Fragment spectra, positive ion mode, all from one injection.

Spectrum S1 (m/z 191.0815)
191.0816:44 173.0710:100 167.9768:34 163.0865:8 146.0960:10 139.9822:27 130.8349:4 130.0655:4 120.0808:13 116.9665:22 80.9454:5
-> Precursor loses H2O to 173.0710. Tentative composition C10H11N2O2+. Another ion of the same compound would help confirm this. Estimated probability 0.59. It comes off at 2.0 min.

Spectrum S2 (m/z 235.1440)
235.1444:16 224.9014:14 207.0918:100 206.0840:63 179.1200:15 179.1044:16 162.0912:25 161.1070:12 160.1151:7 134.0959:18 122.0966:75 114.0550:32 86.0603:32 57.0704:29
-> Ion formula C13H19N2O2+; adduct and structure open. Another ion of the same compound would help confirm this. Estimated probability 0.98. It comes off at 3.1 min.

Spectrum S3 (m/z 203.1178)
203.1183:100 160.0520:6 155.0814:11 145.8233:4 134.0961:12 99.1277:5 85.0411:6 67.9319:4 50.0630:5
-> Tentative composition C12H15N2O+. It comes off at 2.5 min.

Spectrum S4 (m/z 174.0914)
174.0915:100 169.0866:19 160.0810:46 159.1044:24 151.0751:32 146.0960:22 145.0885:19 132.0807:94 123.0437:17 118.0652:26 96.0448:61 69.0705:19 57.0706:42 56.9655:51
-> Precursor loses CO to 146.0960, C2H2O to 132.0807, C6H6 to 96.0448. Assigned ions: 146.0960 C10H12N+, 132.0807 C9H10N+, 118.0652 C8H8N+, 96.0448 C5H6NO+. Ion formula C11H12NO+; adduct and structure open. It comes off at 3.1 min.

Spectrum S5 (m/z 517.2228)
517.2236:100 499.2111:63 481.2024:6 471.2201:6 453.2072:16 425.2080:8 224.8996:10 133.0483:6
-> Precursor loses 2 H2O to 481.2024, CH2O2 + H2O to 453.2072. It comes off at 1.6 min.

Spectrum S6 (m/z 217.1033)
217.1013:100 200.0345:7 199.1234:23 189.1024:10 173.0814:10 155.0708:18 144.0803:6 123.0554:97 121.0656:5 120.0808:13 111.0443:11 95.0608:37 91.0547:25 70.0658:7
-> Small ions: 91.0547 C7H7+. Commonly read as 91.0547 (benzyl or tropylium), though other structures fit. It comes off at 2.2 min.

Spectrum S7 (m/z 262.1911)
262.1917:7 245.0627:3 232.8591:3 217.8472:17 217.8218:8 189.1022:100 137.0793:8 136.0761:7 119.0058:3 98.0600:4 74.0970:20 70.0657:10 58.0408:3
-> Small ions: 136.0761 C8H10NO+. Tentative formulas, best first: C15H24N3O+, score 0.23. It comes off at 2.3 min.

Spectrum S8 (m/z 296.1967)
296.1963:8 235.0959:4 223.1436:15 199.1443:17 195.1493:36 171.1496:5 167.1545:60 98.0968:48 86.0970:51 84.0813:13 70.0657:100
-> Precursor loses C5H7NO3 to 167.1545. Small ions: 171.1496 C9H19N2O+, 167.1545 C10H19N2+, 98.0968 C6H12N+, 86.0970 C5H12N+, 84.0813 C5H10N+. Commonly read as 86.0970 (leucine or isoleucine immonium), though other structures fit. It comes off at 1.8 min.

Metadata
Sample origin: Bacillus subtilis
Instrument: Q Exactive HF
Preparation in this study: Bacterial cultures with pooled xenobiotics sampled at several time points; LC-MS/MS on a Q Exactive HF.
Sample: time: time point 9; method: Q Exactive HF
Title: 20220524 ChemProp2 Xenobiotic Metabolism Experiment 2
